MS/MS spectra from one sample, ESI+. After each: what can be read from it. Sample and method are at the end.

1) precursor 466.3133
448.3052; 8 "C26H42NO5+ loss of H2O"
431.2933; 19
430.2944; 100 "C26H40NO4+ loss of 2 H2O"
413.2893; 18 "C23H41O6+ loss of C3H3N"
412.2792; 28 "C23H40O6+•"
356.2671; 7
337.2493; 25 "C24H33O+"
225.1633; 8 "C17H21+"
211.1420; 8
173.1310; 9 "C13H17+"
159.1197; 19
133.1020; 13 "C10H13+"
86.0967; 12 "C5H12N+"
76.0372; 14
Assignment: [M+H]+ of C26H43NO6; a weak lead is glycohyocholic acid, CC(CCC(=O)NCC(=O)O)C1CCC2C3C(O)C(O)C4CC(O)CCC4(C)C3CCC12C or something close to it. Confidence 0.54. Retention 3.1 min.

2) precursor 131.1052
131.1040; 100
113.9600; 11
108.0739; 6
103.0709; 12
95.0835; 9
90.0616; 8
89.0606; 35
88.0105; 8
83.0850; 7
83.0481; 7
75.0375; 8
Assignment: Neutral losses: 2 H2O to 95.0835. Low-mass fragments fit 83.0850 C6H11+. Retention 3.2 min.

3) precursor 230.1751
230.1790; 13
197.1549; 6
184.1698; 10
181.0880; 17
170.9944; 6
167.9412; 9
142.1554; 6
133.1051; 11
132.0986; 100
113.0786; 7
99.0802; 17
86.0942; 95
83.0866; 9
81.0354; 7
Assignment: Ion formula C12H24NO3+; adduct and structure open. A better scan would help confirm this. Much of the strong signal is not assigned to this ion. Retention 3.2 min.

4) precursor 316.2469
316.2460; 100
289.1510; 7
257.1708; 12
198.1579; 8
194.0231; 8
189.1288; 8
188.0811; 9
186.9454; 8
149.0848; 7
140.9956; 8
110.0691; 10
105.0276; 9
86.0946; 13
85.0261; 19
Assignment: Ion formula C17H34NO4+; adduct and structure open. A better scan would help confirm this. Retention 3.2 min.

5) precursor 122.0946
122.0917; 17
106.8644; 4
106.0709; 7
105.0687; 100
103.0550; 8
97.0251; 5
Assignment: Neutral losses: NH3 to 105.0687. Retention 3.2 min.

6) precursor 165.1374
165.1389; 36 "C10H17N2+ (precursor)"
157.0273; 9
138.1266; 100 "C9H16N+ loss of HCN"
129.0604; 21
120.0572; 14
112.1181; 12
111.1150; 55
107.0451; 9
97.1016; 10 "C7H13+ loss of C3H4N2"
96.0788; 23
93.0689; 19 "C7H9+ loss of C3H8N2"
84.9578; 11
83.0650; 14
82.0645; 38 "C5H8N+ loss of C5H9N"
Assignment: Best ion formula, uncertain: C10H17N2+. A better scan would help confirm this. Confidence 0.81. Retention 3.3 min.
Candidates for C10H16N2 [M+H]+, with the chance of each: 2,2,5,5-tetramethylhexanedinitrile, CC(C)(C#N)CCC(C)(C)C#N, p=0.07; 2,5-diisocyano-2,5-dimethylhexane, [C-]#[N+]C(C)(C)CCC(C)(C)[N+]#[C-], p=0.05; not listed, p=0.88

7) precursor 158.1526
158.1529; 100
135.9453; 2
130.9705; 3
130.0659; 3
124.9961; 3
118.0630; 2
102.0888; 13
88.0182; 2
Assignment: Ion formula C9H20NO+; adduct and structure open. A better scan would help confirm this. Retention 3.3 min.

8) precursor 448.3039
431.2905; 23
430.2936; 87 "C26H40NO4+ loss of H2O"
412.2979; 13
356.2616; 16
355.2617; 100 "C24H35O2+ loss of C2H7NO3"
337.2513; 23 "C24H33O+"
229.1536; 12
199.1465; 10 "C15H19+"
175.1108; 9 "C12H15O+"
160.0853; 9
157.0997; 13 "C12H13+"
147.1193; 12
93.0677; 12
76.0386; 73 "C2H6NO2+"
Assignment: C26H42NO5+; most likely C26H41NO5 as [M+H]+. No structure assigned. Confidence 0.79. Retention 3.3 min.
Candidates, with the chance of each: 7-oxo-glycolithocholate, CC(CCC(=O)NCC(=O)O)C1CCC2C3C(=O)CC4CC(O)CCC4(C)C3CCC12C as [M+H]+, p=0.13; glycohyocholic acid, CC(CCC(=O)NCC(=O)O)C1CCC2C3C(O)C(O)C4CC(O)CCC4(C)C3CCC12C as [M+H-H2O]+, p=0.03; not listed, p=0.84

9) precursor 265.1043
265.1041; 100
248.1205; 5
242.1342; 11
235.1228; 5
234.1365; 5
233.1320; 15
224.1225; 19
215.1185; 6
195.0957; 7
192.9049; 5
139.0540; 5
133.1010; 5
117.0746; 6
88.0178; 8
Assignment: Low-mass fragments fit 133.1010 C10H13+. Retention 3.4 min.

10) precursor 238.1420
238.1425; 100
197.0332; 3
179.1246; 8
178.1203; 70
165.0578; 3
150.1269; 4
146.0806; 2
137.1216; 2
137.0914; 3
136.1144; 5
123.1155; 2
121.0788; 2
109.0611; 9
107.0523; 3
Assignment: Ion formula C13H20NO3+; adduct and structure open. A better scan would help confirm this. Retention 3.4 min.

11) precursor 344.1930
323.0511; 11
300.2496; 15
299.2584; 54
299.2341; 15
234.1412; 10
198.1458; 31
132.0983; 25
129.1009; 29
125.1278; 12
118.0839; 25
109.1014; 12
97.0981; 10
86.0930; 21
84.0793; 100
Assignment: Low-mass fragments fit 109.1014 C8H13+, 84.0793 C5H10N+. Commonly read as 84.0793 (lysine or pipecolate immonium), though other structures fit. Retention 3.5 min.

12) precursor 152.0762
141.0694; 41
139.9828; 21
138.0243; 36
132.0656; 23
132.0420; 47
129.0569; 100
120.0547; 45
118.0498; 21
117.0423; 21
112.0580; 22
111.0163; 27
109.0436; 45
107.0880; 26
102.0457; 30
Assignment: Unassigned. Retention 3.5 min.

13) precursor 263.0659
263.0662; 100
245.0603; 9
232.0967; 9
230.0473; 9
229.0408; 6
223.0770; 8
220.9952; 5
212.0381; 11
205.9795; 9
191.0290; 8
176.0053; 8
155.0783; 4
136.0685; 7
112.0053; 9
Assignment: Best ion formula, uncertain: C15H12NaO3+. This ion alone may not settle the call. Retention 3.6 min.

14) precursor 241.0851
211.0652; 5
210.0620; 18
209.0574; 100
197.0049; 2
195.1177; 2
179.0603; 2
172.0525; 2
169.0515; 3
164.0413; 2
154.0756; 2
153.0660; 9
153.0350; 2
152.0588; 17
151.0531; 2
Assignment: Ion formula C15H13O3+; adduct and structure open. A better scan would help confirm this. Much of the strong signal is not assigned to this ion. Retention 3.6 min.

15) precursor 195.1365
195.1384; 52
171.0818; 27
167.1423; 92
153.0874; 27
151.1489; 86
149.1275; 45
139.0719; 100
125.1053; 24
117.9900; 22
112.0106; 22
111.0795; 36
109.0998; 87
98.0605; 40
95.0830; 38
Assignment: Ion formula C12H19O2+; adduct and structure open. A better scan would help confirm this. Retention 3.7 min.

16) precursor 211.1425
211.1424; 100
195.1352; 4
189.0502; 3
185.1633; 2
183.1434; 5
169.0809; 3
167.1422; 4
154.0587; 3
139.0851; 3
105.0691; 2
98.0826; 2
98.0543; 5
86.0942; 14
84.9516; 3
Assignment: Ion formula C11H19N2O2+; adduct and structure open. A better scan would help confirm this. Retention 3.7 min.

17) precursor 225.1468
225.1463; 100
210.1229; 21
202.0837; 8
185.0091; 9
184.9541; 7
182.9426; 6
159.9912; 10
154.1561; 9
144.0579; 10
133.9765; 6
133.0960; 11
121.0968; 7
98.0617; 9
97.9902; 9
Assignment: Best ion formula, uncertain: C13H21O3+. A better scan would help confirm this. Retention 3.7 min.

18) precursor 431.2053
429.1919; 4
333.6708; 4
333.0605; 4
304.9272; 5
297.1347; 29 "C15H21O6+"
292.9243; 4
279.1166; 5
245.0237; 4
188.8681; 5
170.9672; 4
134.0665; 15
133.0641; 100 "C9H9O+"
107.0755; 4
105.0494; 5
Assignment: Best ion formula, uncertain: C24H31O7+. Confidence 0.78. Retention 3.7 min.

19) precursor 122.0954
122.0975; 58 "C8H12N+ (precursor)"
109.0281; 10
105.0700; 100 "C8H9+ loss of NH3"
105.0434; 16
104.0100; 19
103.0518; 20
99.9493; 9
99.0165; 20
90.9479; 5
79.0505; 16
Assignment: Ion formula C8H12N+; adduct and structure open. A better scan would help confirm this. Confidence 0.95. Retention 3.7 min.

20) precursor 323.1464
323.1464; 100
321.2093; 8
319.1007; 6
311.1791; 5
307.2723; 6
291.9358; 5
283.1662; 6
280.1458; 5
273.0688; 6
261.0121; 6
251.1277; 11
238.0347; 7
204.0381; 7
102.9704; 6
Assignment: Best ion formula, uncertain: C15H24NaO6+. This ion alone may not settle the call. Retention 3.7 min.

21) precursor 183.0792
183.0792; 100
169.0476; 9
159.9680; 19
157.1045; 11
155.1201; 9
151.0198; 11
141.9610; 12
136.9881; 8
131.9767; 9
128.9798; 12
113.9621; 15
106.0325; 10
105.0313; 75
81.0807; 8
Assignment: Ion formula C13H11O+; adduct and structure open. A better scan would help confirm this. Much of the strong signal is not assigned to this ion. Retention 3.8 min.

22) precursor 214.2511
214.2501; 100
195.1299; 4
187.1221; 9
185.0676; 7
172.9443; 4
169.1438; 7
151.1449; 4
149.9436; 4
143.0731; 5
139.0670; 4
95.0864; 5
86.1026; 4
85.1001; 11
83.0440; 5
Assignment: Low-mass fragments fit 85.1001 C6H13+. Retention 3.9 min.

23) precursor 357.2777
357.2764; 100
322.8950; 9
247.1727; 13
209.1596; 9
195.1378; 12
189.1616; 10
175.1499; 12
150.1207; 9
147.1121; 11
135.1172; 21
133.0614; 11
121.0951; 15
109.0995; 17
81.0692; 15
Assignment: Best ion formula, uncertain: C24H37O2+. Retention 4.1 min.

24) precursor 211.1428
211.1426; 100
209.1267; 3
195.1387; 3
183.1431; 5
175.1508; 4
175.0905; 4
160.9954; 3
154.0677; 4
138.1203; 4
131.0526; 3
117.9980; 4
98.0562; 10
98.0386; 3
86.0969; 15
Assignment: Ion formula C11H19N2O2+; adduct and structure open. A better scan would help confirm this. Retention 4.1 min.

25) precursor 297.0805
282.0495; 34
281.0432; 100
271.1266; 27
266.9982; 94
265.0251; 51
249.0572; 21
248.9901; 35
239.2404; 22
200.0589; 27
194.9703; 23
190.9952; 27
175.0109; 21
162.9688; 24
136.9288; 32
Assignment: Best ion formula, uncertain: C12H13F3N2NaO2+. A better scan would help confirm this. Much of the strong signal is not assigned to this ion. Retention 4.2 min.

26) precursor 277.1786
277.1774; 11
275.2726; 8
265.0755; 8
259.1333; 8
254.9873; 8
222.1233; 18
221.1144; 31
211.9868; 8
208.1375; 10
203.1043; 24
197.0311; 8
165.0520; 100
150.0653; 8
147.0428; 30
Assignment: Ion formula C17H25O3+; adduct and structure open. A better scan would help confirm this. Much of the strong signal is not assigned to this ion. Retention 4.4 min.

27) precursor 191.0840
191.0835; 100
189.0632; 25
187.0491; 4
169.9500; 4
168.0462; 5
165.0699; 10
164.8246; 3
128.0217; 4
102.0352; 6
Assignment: Best ion formula, uncertain: C15H11+. A better scan would help confirm this. Retention 4.5 min.

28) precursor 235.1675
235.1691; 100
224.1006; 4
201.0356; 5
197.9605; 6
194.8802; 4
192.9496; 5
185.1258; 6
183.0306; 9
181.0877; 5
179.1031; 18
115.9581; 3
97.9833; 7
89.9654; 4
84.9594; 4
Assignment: Best ion formula, uncertain: C15H23O2+. A better scan would help confirm this. Retention 4.6 min.

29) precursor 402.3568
402.3563; 94 "C23H48NO4+ (precursor)"
331.0125; 3
305.0303; 2
301.0855; 2
284.2606; 22
283.2614; 100 "C18H35O2+"
223.9896; 2
211.1416; 2
197.0067; 2
149.1360; 2
146.0824; 2
144.9095; 2
84.0781; 2
83.0844; 3
Assignment: Best ion formula, uncertain: C23H48NO4+. A better scan would help confirm this. Confidence 0.75. Retention 4.7 min.

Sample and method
Study organism: Homo sapiens
Instrument: maXis
Run details: strain: Propionibacterium acnes HL110PA3; material: culture supernatant; extract: SPE, 100% methanol elution; setting: anaerobic; method: C18 reverse phase, positive ESI, maXis Impact HD; medium: reinforced clostridial medium
Study: HMP cultures full set
MassIVE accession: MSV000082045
